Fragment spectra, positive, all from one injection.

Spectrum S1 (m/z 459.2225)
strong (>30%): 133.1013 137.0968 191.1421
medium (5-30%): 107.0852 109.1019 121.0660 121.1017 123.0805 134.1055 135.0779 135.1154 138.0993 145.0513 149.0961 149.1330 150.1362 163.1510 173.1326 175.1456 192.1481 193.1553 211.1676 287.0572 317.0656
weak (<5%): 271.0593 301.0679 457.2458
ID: Tentatively CC1=CC(=O)CC(C)(C)C1CCC(C)OC1OC(COC(=O)CC(=O)O)C(O)C(O)C1O or a related isomer (C22H34O10, [M+H]+). Class: Fatty Acyls. This scan alone may not settle the call. Observed at 4.3 min.
Annotated peaks: 173.1326: C13H17+; 149.1330: C11H17+; 149.0961: C10H13O+; 137.0968: C9H13O+; 133.1013: C10H13+; 123.0805: C8H11O+; 121.1017: C9H13+; 109.1019: C8H13+; 107.0852: C8H11+
Ranked candidates for C22H34O10 [M+H]+: CC1=CC(=O)CC(C)(C)C1CCC(C)OC1OC(COC(=O)CC(=O)O)C(O)C(O)C1O 62%; something else 38%

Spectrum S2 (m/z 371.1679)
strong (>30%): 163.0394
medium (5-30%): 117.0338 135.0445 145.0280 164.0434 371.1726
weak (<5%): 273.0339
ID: No confident formula. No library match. Observed at 2.2 min.

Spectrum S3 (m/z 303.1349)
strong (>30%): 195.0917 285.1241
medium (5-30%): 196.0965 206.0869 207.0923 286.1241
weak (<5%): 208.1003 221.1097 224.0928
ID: [M+H]+ of C16H18N2O4; best candidate, uncertain: Aspergillspin B, OCC(O)C(O)CC(O)c1nccc2c1[nH]c1ccccc12. Observed at 2.4 min.
Annotated peaks: 285.1241: C16H17N2O3+; 224.0928: C11H14NO4+; 207.0923: C14H11N2+; 195.0917: C13H11N2+
Ranked candidates for C16H18N2O4 [M+H]+: Aspergillspin B, OCC(O)C(O)CC(O)c1nccc2c1[nH]c1ccccc12 63%; something else 37%

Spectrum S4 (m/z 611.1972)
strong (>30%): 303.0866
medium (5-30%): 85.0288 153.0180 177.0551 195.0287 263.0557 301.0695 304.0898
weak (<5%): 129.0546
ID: Tentatively Hesperidin, COc1ccc(C2CC(=O)c3c(O)cc(OC4OC(COC5OC(C)C(O)C(O)C5O)C(O)C(O)C4O)cc3O2)cc1O or a related isomer (C28H34O15, [M+H]+). Observed at 4.1 min.
Annotated peaks: 303.0866: C16H15O6+; 263.0557: C13H11O6+; 195.0287: C9H7O5+; 177.0551: C10H9O3+; 153.0180: C7H5O4+; 129.0546: C6H9O3+; 85.0288: C4H5O2+
Ranked candidates for C28H34O15 [M+H]+: Hesperidin, COc1ccc(C2CC(=O)c3c(O)cc(OC4OC(COC5OC(C)C(O)C(O)C5O)C(O)C(O)C4O)cc3O2)cc1O 52%; Neohesperidin, COc1ccc(C2CC(=O)c3c(O)cc(OC4OC(CO)C(O)C(O)C4OC4OC(C)C(O)C(O)C4O)cc3O2)cc1O 15%; something else 33%

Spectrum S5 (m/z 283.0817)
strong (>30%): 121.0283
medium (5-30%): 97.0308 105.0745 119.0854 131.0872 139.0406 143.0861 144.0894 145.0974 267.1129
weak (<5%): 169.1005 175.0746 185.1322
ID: Neutral losses: C6H10O5 to 121.0283. Ranked ion formulas (unconfirmed): C13H15O7+, score 0.77. Top candidate: [M+H]+ of C13H14O7. Under C13H15O7+: peaks explained: 175.0746 C11H11O2+, 143.0861 C11H11+, 121.0283 C7H5O2+, 119.0854 C9H11+. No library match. Observed at 3.6 min.

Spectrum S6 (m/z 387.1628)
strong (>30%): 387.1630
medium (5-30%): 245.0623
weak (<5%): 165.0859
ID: Ion C16H28NaO9+, likely [M+Na]+ of C16H28O9; structure open. Observed at 0.7 min.

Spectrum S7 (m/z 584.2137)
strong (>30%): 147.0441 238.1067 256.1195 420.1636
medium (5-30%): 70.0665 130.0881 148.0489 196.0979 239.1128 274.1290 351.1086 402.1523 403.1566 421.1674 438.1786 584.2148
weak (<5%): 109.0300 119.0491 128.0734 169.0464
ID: Ion C30H34NO11+, likely [M+H]+ of C30H33NO11; structure open. Observed at 4.3 min.
Annotated peaks: 584.2148: precursor; 420.1636: C18H28O11+•; 402.1523: C18H26O10+•; 351.1086: C17H19O8+; 274.1290: C12H20NO6+; 238.1067: C12H16NO4+; 196.0979: C10H14NO3+; 147.0441: C9H7O2+; 119.0491: C8H7O+

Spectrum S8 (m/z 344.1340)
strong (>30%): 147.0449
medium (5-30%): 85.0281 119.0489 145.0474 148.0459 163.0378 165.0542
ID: Tentatively Coumaroyl Hexoside, O=C(C=Cc1ccc(O)cc1)OC1OC(CO)C(O)C(O)C1O or a related isomer (C15H18O8, [M+NH4]+). Observed at 1.9 min.
Annotated peaks: 165.0542: C9H9O3+; 147.0449: C9H7O2+; 119.0489: C8H7O+; 85.0281: C4H5O2+
Ranked candidates for C15H18O8 [M+NH4]+: Coumaroyl Hexoside, O=C(C=Cc1ccc(O)cc1)OC1OC(CO)C(O)C(O)C1O 57%; O=C(C=Cc1ccccc1O)OC1OC(CO)C(O)C(O)C1O 5%; O=C(C=Cc1ccc(O)cc1)OCC1OC(O)C(O)C(O)C1O 4%; O=C(O)C=Cc1ccc(OC2OC(CO)C(O)C(O)C2O)cc1 4%; something else 30%

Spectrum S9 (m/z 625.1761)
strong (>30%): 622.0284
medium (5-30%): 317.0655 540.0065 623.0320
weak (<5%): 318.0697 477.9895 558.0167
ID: Composition C28H33O16+; not identified further. Much of the strong signal is not assigned to this ion. Observed at 4.0 min.

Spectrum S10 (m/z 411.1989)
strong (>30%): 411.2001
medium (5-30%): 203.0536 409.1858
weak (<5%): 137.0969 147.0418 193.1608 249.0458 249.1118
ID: Best ion formula, uncertain: C19H32NaO8+. Observed at 3.3 min.

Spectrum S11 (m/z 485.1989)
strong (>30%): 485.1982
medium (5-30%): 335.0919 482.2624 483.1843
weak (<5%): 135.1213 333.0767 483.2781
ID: Best ion formula, uncertain: C21H34NaO11+. This scan alone may not settle the call. Observed at 3.6 min.

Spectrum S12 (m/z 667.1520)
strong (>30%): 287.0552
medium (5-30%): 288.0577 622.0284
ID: Tentatively Luteolin 7-O-(2-apiosyl-6-malonyl)-glucoside, O=C(O)CC(=O)OCC1OC(Oc2cc(O)c3c(=O)cc(-c4ccc(O)c(O)c4)oc3c2)C(OC2OCC(O)(CO)C2O)C(O)C1O or a related isomer (C29H30O18, [M+H]+). Observed at 4.1 min.
Annotated peaks: 287.0552: C15H11O6+
Ranked candidates: Luteolin 7-O-(2-apiosyl-6-malonyl)-glucoside, O=C(O)CC(=O)OCC1OC(Oc2cc(O)c3c(=O)cc(-c4ccc(O)c(O)c4)oc3c2)C(OC2OCC(O)(CO)C2O)C(O)C1O as [M+H]+ 32%; Cyanidin 3-(6''-malonylsambubioside), O=C(O)CC(=O)OCC1OC(Oc2cc3c(O)cc(O)cc3[o+]c2-c2ccc(O)c(O)c2)C(OC2OCC(O)C(O)C2O)C(O)C1O as [M]+ 8%; something else 60%

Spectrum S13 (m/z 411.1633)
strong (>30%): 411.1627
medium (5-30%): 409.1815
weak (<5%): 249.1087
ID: Ion C18H28NaO9+, likely [M+Na]+ of C18H28O9; structure open. Observed at 3.1 min.

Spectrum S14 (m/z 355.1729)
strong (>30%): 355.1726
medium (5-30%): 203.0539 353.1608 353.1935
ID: Best ion formula, uncertain: C16H28NaO7+. This scan alone may not settle the call. Observed at 3.7 min.

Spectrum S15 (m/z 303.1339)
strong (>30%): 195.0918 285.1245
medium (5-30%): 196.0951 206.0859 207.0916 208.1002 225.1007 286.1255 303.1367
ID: [M+H]+ of C16H18N2O4; best candidate, uncertain: Aspergillspin B, OCC(O)C(O)CC(O)c1nccc2c1[nH]c1ccccc12. Class: Harmala alkaloids. Observed at 2.8 min.
Annotated peaks: 303.1367: precursor; 285.1245: C16H17N2O3+; 207.0916: C14H11N2+; 195.0918: C13H11N2+
Ranked candidates for C16H18N2O4 [M+H]+: Aspergillspin B, OCC(O)C(O)CC(O)c1nccc2c1[nH]c1ccccc12 63%; something else 37%

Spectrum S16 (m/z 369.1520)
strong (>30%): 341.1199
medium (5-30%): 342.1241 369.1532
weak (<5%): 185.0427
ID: Ion C16H26NaO8+, likely [M+Na]+ of C16H26O8; structure open. Observed at 3.2 min.
Annotated peaks: 369.1532: precursor; 341.1199: C14H22NaO8+; 185.0427: C6H10NaO5+

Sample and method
Source given for the study: food metagenome
MS platform: maXis
Preparation in this study: Standard ethanol extraction; C18 reversed-phase UHPLC on a Bruker maXis Impact, positive-mode LC-MS/MS.
Extract: ethanol
Method: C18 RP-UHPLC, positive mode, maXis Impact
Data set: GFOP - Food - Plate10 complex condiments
Tags: Global FoodOmics, GFOP, food, complex, condiment, metabolome
